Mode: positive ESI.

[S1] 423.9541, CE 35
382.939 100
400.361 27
Likely inorganic or metal-containing ion. This scan alone may not settle the call. Observed at 596 s.

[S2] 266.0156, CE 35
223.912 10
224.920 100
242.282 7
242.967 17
Likely inorganic or metal-containing ion. Observed at 596 s.

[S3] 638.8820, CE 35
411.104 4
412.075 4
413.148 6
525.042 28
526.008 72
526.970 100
Likely inorganic or metal-containing ion. This scan alone may not settle the call. Observed at 604 s.

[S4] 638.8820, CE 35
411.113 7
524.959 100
Likely inorganic or metal-containing ion. This scan alone may not settle the call. Observed at 605 s.

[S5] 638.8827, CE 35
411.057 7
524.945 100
Likely inorganic or metal-containing ion. This scan alone may not settle the call. Observed at 606 s.

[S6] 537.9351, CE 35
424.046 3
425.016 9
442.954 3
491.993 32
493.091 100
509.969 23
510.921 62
Likely inorganic or metal-containing ion. This scan alone may not settle the call. Observed at 609 s.

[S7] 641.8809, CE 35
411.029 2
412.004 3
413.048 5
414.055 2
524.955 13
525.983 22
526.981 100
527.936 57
Likely inorganic or metal-containing ion. Observed at 611 s.

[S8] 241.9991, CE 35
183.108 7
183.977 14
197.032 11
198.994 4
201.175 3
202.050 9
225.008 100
Likely inorganic or metal-containing ion. This scan alone may not settle the call. Observed at 613 s.

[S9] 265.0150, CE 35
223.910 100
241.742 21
Likely inorganic or metal-containing ion. Observed at 623 s.

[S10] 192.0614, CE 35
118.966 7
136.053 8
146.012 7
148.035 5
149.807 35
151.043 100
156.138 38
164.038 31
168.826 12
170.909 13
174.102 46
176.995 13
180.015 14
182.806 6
Not annotated. Observed at 623 s.

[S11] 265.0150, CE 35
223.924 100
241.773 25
Likely inorganic or metal-containing ion. This scan alone may not settle the call. Observed at 625 s.

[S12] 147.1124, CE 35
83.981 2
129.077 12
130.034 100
Best ion formula, uncertain: C6H15N2O2+. Much of the strong signal is not assigned to this ion. The spectrum may be mixed. Observed at 628 s.

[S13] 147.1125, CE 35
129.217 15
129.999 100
Best ion formula, uncertain: C6H15N2O2+. This scan alone may not settle the call. Much of the strong signal is not assigned to this ion. Observed at 629 s.

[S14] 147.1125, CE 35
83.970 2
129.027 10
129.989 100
Best ion formula, uncertain: C6H15N2O2+. Much of the strong signal is not assigned to this ion. Observed at 632 s.

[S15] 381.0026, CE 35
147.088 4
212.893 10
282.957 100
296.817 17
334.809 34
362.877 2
Likely inorganic or metal-containing ion. Observed at 635 s.

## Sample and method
Listed for the study as a whole: Petroselinum crispum, blank sample
Acquired on: LTQ-FT (Thermo Fisher Scientific)
Sample: cultivar: Paramount; treatment: cultivation shelf grown; organism: Petroselinum crispum; tissue: root
Data set: LC-MS analysis of parsley
